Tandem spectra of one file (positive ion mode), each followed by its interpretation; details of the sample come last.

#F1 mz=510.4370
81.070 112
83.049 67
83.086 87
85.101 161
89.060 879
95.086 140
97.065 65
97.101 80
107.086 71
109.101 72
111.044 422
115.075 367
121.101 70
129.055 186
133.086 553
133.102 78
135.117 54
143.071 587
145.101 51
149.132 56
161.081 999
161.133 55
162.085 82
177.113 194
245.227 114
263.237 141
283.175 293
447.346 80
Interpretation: [M+NH4]+ of C27H56O7; a weak lead is CCCCCCCCCCCCCCCOCCOCCOCCOCCOCCOCCO or something close to it. Estimated probability 0.51. RT = 692 s.
Peaks: m/z 283.175 C12H27O7+; m/z 263.237 C18H31O+; m/z 245.227 C18H29+; m/z 161.133 C12H17+; m/z 161.081 C7H13O4+; m/z 149.132 C11H17+; m/z 145.101 C11H13+; m/z 143.071 C7H11O3+; m/z 135.117 C10H15+; m/z 133.102 C10H13+; m/z 129.055 C6H9O3+; m/z 121.101 C9H13+; m/z 115.075 C6H11O2+; m/z 111.044 C6H7O2+; m/z 109.101 C8H13+; m/z 107.086 C8H11+; m/z 97.101 C7H13+; m/z 97.065 C6H9O+; m/z 95.086 C7H11+; m/z 85.101 C6H13+; m/z 83.086 C6H11+; m/z 83.049 C5H7O+; m/z 81.070 C6H9+
Ranked candidates for C27H56O7 [M+NH4]+: CCCCCCCCCCCCCCCOCCOCCOCCOCCOCCOCCO: 0.27; something else: 0.73

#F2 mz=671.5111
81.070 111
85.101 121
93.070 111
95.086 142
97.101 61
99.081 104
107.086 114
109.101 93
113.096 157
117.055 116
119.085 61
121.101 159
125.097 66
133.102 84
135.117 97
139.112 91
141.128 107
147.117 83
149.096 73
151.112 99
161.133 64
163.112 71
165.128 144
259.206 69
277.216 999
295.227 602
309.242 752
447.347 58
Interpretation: Formula candidates: C38H71O9+, score 0.60. If right, neutral C38H70O9, [M+H]+. If C38H71O9+: fragment formulas: 309.242 C19H33O3+, 295.227 C18H31O3+, 277.216 C18H29O2+, 259.206 C18H27O+, 165.128 C11H17O+, 163.112 C11H15O+, 161.133 C12H17+, 151.112 C10H15O+, 149.096 C10H13O+, 147.117 C11H15+, 141.128 C9H17O+, 139.112 C9H15O+, 135.117 C10H15+, 133.102 C10H13+, 125.097 C8H13O+, 121.101 C9H13+, 119.085 C9H11+, 117.055 C5H9O3+, 113.096 C7H13O+, 109.101 C8H13+, 107.086 C8H11+, 99.081 C6H11O+, 97.101 C7H13+, 95.086 C7H11+, 93.070 C7H9+, 85.101 C6H13+, 81.070 C6H9+. RT = 692 s

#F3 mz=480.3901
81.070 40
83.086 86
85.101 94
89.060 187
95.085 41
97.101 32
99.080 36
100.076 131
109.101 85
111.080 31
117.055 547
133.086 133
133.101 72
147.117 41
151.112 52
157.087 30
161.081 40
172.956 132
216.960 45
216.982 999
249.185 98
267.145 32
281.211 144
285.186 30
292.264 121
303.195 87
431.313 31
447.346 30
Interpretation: The ion is C25H54NO7+. A better scan would help confirm this. Some main peaks are unassigned, so the spectrum may be mixed. RT = 693 s

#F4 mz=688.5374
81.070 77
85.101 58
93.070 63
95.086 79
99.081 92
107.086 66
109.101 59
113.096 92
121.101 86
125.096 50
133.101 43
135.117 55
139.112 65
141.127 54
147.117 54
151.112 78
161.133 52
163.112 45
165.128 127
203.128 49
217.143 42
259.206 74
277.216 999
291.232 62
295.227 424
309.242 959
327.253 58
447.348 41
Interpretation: Formula candidates: C38H74NO9+, score 0.78. If right, neutral C38H73NO9, [M+H]+. If C38H74NO9+: fragments: 327.253 C19H35O4+, 309.242 C19H33O3+, 295.227 C18H31O3+, 291.232 C19H31O2+, 277.216 C18H29O2+, 259.206 C18H27O+, 217.143 C11H21O4+, 203.128 C10H19O4+, 165.128 C11H17O+, 163.112 C11H15O+, 161.133 C12H17+, 151.112 C10H15O+, 147.117 C11H15+, 141.127 C9H17O+, 139.112 C9H15O+, 135.117 C10H15+, 133.101 C10H13+, 125.096 C8H13O+, 121.101 C9H13+, 113.096 C7H13O+, 109.101 C8H13+, 107.086 C8H11+, 99.081 C6H11O+, 95.086 C7H11+, 93.070 C7H9+, 85.101 C6H13+, 81.070 C6H9+. RT = 694 s

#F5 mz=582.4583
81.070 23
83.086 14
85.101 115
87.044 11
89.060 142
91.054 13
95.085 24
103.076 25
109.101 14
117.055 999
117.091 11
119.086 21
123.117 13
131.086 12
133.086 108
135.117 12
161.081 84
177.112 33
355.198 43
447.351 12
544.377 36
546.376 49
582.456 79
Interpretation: [M+NH4]+ of C30H60O9; probably CCCCCCCCCCCCCCCOCCOCCOCCOCCOCCOCCOCC(=O)OC or a near isomer. Estimated probability 0.71. RT = 695 s.
Peaks: m/z 582.456 C30H64NO9+ (precursor); m/z 355.198 C15H31O9+; m/z 161.081 C7H13O4+; m/z 133.086 C6H13O3+; m/z 117.055 C5H9O3+; m/z 89.060 C4H9O2+; m/z 85.101 C6H13+
Ranked candidates for C30H60O9 [M+NH4]+: CCCCCCCCCCCCCCCOCCOCCOCCOCCOCCOCCOCC(=O)OC: 0.71; something else: 0.29

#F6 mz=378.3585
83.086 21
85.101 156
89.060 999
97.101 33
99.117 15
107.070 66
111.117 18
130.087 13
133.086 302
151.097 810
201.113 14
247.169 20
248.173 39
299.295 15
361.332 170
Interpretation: [M+NH4]+ of C21H44O4; a weak lead is 2-[2-(2-pentadecoxyethoxy)ethoxy]ethanol, CCCCCCCCCCCCCCCOCCOCCOCCO or something close to it. Class: Organooxygen compounds. Estimated probability 0.66. RT = 696 s.
Peaks: m/z 361.332 C21H45O4+ (NH3 lost); m/z 151.097 C6H15O4+; m/z 107.070 C4H11O3+; m/z 85.101 C6H13+
Ranked candidates for C21H44O4 [M+NH4]+: 2-[2-(2-pentadecoxyethoxy)ethoxy]ethanol, CCCCCCCCCCCCCCCOCCOCCOCCO: 0.66; something else: 0.34

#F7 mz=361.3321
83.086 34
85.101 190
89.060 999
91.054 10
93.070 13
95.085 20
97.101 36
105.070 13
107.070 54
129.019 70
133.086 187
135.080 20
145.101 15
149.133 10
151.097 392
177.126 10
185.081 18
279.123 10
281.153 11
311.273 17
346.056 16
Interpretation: [M+H]+ of C21H44O4; probably 2-[2-(2-pentadecoxyethoxy)ethoxy]ethanol, CCCCCCCCCCCCCCCOCCOCCOCCO or a near isomer. Class: Organooxygen compounds. Estimated probability 0.74. RT = 697 s.
Peaks: m/z 151.097 C6H15O4+; m/z 107.070 C4H11O3+; m/z 85.101 C6H13+
Ranked candidates for C21H44O4 [M+H]+: 2-[2-(2-pentadecoxyethoxy)ethoxy]ethanol, CCCCCCCCCCCCCCCOCCOCCOCCO: 0.74; something else: 0.26

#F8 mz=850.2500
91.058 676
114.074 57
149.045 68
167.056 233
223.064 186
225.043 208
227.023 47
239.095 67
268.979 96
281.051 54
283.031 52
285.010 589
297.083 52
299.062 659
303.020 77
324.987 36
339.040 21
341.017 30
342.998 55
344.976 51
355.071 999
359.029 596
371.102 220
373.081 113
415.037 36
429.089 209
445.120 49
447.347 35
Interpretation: Reads as siloxane background ion. Estimated probability 0.95. RT = 697 s

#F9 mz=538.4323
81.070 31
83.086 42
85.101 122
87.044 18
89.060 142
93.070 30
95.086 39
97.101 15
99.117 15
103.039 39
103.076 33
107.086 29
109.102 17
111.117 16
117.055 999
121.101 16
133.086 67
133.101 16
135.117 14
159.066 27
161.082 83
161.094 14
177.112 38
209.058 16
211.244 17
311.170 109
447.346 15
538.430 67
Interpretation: [M+NH4]+ of C28H56O8; a weak lead is CCCCCCCCCCCCCCCOCCOCCOCCOCCOCCOCC(=O)OC or something close to it. Class: Carboxylic acids and derivatives. Estimated probability 0.52. RT = 698 s.
Peaks: m/z 538.430 C28H60NO8+ (precursor); m/z 311.170 C13H27O8+; m/z 161.082 C7H13O4+; m/z 117.055 C5H9O3+; m/z 85.101 C6H13+; m/z 83.086 C6H11+
Ranked candidates for C28H56O8 [M+NH4]+: CCCCCCCCCCCCCCCOCCOCCOCCOCCOCCOCC(=O)OC: 0.39; something else: 0.61

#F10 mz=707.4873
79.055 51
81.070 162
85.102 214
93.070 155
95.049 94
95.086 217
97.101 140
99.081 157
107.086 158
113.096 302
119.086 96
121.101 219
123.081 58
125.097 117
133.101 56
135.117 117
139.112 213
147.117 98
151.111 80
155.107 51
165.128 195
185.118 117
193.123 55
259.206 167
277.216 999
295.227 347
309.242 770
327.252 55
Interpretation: Formula candidates: C37H72O10P+, score 0.70; C44H67O7+, score 0.12; C39H72KO8+, score 0.09. If right, neutral C37H71O10P, [M+H]+. If C37H72O10P+: main product ions: 309.242 C19H33O3+, 295.227 C18H31O3+, 277.216 C18H29O2+, 259.206 C18H27O+, 193.123 C12H17O2+, 185.118 C10H17O3+, 165.128 C11H17O+, 155.107 C9H15O2+, 151.111 C10H15O+, 147.117 C11H15+, 139.112 C9H15O+, 135.117 C10H15+, 133.101 C10H13+, 125.097 C8H13O+, 123.081 C8H11O+, 121.101 C9H13+, 119.086 C9H11+, 113.096 C7H13O+, 107.086 C8H11+, 99.081 C6H11O+, 97.101 C7H13+, 95.086 C7H11+, 95.049 C6H7O+, 93.070 C7H9+, 85.102 C6H13+, 81.070 C6H9+, 79.055 C6H7+. RT = 698 s

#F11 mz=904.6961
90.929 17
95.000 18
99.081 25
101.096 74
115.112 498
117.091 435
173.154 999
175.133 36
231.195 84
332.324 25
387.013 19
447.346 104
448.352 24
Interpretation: Tentative composition C46H98NO15+. Estimated probability 0.66. RT = 699 s.
Peaks: m/z 231.195 C13H27O3+; m/z 173.154 C10H21O2+; m/z 117.091 C6H13O2+; m/z 115.112 C7H15O+; m/z 101.096 C6H13O+
Ranked candidates for C46H94O15 [M+NH4]+: CCCCOCC(C)OCC(C)OCC(C)OCC(C)OCC(C)OCC(C)OCC(C)OCC(C)OCC(C)OCC(C)OCC(C)OCC(C)OCC(C)OCC(C)O: 0.43; CCCCOC(C)COC(C)COC(C)COC(C)COC(C)COC(C)COC(C)COC(C)COC(C)COC(C)COC(C)COC(C)COC(C)COC(C)CO: 0.09; something else: 0.48

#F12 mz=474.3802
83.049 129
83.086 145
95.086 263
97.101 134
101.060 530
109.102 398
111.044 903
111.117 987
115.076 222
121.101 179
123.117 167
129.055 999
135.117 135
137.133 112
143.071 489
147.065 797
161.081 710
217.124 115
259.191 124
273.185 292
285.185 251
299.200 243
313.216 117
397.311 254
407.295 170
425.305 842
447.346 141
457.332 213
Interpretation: C26H52NO6+; most likely C26H48O6 as [M+NH4]+. No structure assigned. A better scan would help confirm this. Estimated probability 0.83. RT = 700 s.
Peaks: m/z 259.191 C14H27O4+; m/z 161.081 C7H13O4+; m/z 147.065 C6H11O4+; m/z 143.071 C7H11O3+; m/z 137.133 C10H17+; m/z 135.117 C10H15+; m/z 129.055 C6H9O3+; m/z 123.117 C9H15+; m/z 121.101 C9H13+; m/z 115.076 C6H11O2+; m/z 111.117 C8H15+; m/z 111.044 C6H7O2+; m/z 109.102 C8H13+; m/z 101.060 C5H9O2+; m/z 97.101 C7H13+; m/z 95.086 C7H11+; m/z 83.086 C6H11+; m/z 83.049 C5H7O+

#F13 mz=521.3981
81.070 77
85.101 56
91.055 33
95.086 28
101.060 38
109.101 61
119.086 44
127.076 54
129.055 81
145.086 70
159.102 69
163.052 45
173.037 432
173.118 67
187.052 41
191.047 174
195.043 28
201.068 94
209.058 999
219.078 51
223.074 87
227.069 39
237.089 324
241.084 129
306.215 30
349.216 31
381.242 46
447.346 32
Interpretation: Fragments with one fitting formula: 173.118 C9H17O3+, 159.102 C8H15O3+, 145.086 C7H13O3+, 129.055 C6H9O3+, 127.076 C7H11O2+, 109.101 C8H13+, 85.101 C6H13+, 81.070 C6H9+. Formula candidates: C28H58O6P+, score 0.14. RT = 701 s

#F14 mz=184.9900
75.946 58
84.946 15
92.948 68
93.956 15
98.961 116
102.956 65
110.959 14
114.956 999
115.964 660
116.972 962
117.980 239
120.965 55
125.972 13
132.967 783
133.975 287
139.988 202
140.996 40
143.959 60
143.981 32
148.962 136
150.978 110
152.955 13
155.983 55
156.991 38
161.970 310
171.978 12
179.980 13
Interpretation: Reads as inorganic or metal-containing ion. Estimated probability 0.80. RT = 701 s

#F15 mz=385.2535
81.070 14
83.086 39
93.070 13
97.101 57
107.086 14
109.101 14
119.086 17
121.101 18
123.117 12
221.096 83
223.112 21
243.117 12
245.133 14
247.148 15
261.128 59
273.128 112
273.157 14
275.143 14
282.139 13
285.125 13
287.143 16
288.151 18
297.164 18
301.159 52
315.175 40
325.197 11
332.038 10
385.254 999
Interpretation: Formula candidates: C28H33O+, score 0.75. If C28H33O+: main product ions: 315.175 C23H23O+, 301.159 C22H21O+, 297.164 C23H21+, 287.143 C21H19O+, 275.143 C20H19O+, 273.128 C20H17O+, 261.128 C19H17O+, 247.148 C19H19+, 245.133 C19H17+, 243.117 C19H15+, 223.112 C16H15O+, 221.096 C16H13O+, 123.117 C9H15+, 121.101 C9H13+, 119.086 C9H11+, 109.101 C8H13+, 107.086 C8H11+, 97.101 C7H13+, 93.070 C7H9+, 83.086 C6H11+, 81.070 C6H9+. RT = 702 s

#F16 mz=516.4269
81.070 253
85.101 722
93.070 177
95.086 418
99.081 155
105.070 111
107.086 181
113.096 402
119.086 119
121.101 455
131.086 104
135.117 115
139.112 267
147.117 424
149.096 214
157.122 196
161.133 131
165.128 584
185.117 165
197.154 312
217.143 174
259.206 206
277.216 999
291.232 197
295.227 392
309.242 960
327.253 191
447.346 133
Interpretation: Tentative composition C29H58NO6+. This ion alone may not settle the call. Estimated probability 0.77. RT = 703 s.
Peaks: m/z 327.253 C19H35O4+; m/z 277.216 C18H29O2+; m/z 259.206 C18H27O+; m/z 217.143 C11H21O4+; m/z 197.154 C12H21O2+; m/z 185.117 C10H17O3+; m/z 165.128 C11H17O+; m/z 161.133 C12H17+; m/z 157.122 C9H17O2+; m/z 149.096 C10H13O+; m/z 147.117 C11H15+; m/z 139.112 C9H15O+; m/z 135.117 C10H15+; m/z 131.086 C10H11+; m/z 121.101 C9H13+; m/z 119.086 C9H11+; m/z 113.096 C7H13O+; m/z 107.086 C8H11+; m/z 105.070 C8H9+; m/z 99.081 C6H11O+; m/z 95.086 C7H11+; m/z 93.070 C7H9+; m/z 85.101 C6H13+; m/z 81.070 C6H9+

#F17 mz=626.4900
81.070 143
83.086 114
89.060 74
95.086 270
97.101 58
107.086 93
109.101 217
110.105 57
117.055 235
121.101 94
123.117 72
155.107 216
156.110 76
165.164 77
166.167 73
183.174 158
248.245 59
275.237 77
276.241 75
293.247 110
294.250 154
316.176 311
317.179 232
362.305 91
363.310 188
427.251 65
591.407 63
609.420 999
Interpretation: Fragments with one fitting formula: 165.164 C12H21+, 155.107 C9H15O2+, 123.117 C9H15+, 121.101 C9H13+, 117.055 C5H9O3+, 109.101 C8H13+, 107.086 C8H11+, 97.101 C7H13+, 95.086 C7H11+, 89.060 C4H9O2+, 83.086 C6H11+, 81.070 C6H9+. RT = 703 s

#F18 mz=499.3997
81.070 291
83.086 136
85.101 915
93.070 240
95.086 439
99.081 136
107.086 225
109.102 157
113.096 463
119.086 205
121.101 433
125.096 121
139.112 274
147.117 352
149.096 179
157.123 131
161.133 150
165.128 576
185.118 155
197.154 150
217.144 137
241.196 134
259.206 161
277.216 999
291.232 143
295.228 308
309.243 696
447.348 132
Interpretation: Formula candidates: C29H55O6+, score 0.77. If right, neutral C29H54O6, [M+H]+. If C29H55O6+: fragment formulas: 447.348 C28H47O4+, 309.243 C19H33O3+, 295.228 C18H31O3+, 259.206 C18H27O+, 241.196 C18H25+, 217.144 C11H21O4+, 197.154 C12H21O2+, 185.118 C10H17O3+, 165.128 C11H17O+, 161.133 C12H17+, 157.123 C9H17O2+, 149.096 C10H13O+, 147.117 C11H15+, 139.112 C9H15O+, 125.096 C8H13O+, 121.101 C9H13+, 119.086 C9H11+, 113.096 C7H13O+, 109.102 C8H13+, 107.086 C8H11+, 99.081 C6H11O+, 95.086 C7H11+, 93.070 C7H9+, 85.101 C6H13+, 83.086 C6H11+, 81.070 C6H9+. RT = 704 s

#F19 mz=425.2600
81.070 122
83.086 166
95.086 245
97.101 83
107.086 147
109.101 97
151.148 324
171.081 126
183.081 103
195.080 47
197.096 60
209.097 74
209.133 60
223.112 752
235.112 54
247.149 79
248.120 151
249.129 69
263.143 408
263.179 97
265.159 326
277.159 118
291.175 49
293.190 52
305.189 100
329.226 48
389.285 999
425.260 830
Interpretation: Fragments with one fitting formula: 151.148 C11H19+, 109.101 C8H13+, 107.086 C8H11+, 97.101 C7H13+, 95.086 C7H11+, 83.086 C6H11+, 81.070 C6H9+. RT = 705 s

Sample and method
Source given for the study: environmental samples
Mass spectrometer: Q Exactive
Setting: coral reef, Moorea
Material: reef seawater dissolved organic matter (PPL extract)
Extract: solid-phase extraction (PPL)
Study: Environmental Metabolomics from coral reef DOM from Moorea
